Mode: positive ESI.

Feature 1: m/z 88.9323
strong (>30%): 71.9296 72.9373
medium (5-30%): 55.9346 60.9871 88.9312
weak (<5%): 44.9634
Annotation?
Likely inorganic or metal-containing ion.

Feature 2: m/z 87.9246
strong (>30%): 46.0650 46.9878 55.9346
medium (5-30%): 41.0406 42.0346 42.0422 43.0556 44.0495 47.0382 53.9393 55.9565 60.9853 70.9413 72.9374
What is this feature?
Unknown.

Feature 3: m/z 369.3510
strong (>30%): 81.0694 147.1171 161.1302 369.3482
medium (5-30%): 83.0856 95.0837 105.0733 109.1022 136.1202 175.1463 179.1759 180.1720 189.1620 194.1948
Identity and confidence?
Tentatively Cholesterol, CC(C)CCCC(C)C1CCC2C3CC=C4CC(O)CCC4(C)C3CCC12C or a related isomer (C27H46O, [M+H-H2O]+). Much of the strong signal is not assigned to this ion.

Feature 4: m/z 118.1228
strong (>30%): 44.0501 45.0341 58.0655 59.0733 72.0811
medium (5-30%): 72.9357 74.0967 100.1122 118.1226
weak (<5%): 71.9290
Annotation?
[M+H]+ of C6H15NO, probably N,N-Diethylethanolamine, CCN(CC)CCO. Class: Organonitrogen compounds.
Possible structures for C6H15NO [M+H]+ (probability): N,N-Diethylethanolamine, CCN(CC)CCO 80% | not listed 20%
Annotated peaks: 44.0501 = C2H6N+ loss of C4H10O | 45.0341 = C2H5O+ loss of C4H11N | 58.0655 = C3H8N+ loss of C3H8O | 72.0811 = C4H10N+ loss of C2H6O | 74.0967 = C4H12N+ loss of C2H4O | 100.1122 = C6H14N+ loss of H2O | 118.1226 = C6H16NO+ (precursor)

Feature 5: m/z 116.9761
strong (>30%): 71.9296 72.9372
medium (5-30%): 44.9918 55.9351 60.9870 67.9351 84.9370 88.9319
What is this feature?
Likely inorganic or metal-containing ion.

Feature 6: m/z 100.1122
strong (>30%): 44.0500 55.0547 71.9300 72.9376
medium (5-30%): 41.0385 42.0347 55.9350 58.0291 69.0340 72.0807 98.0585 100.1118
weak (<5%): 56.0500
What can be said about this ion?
Likely formula C6H13N ([M+H]+, ion C6H14N+). Much of the strong signal is not assigned to this ion.

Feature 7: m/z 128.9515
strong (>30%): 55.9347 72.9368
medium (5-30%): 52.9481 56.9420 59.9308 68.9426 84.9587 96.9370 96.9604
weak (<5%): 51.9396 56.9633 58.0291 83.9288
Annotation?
Likely inorganic or metal-containing ion.

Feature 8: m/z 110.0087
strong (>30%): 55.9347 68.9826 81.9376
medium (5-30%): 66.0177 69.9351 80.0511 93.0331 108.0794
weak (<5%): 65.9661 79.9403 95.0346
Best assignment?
Likely inorganic or metal-containing ion.

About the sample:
Organism: Homo sapiens
MS platform: 6545 Q-TOF LC/MS
Study: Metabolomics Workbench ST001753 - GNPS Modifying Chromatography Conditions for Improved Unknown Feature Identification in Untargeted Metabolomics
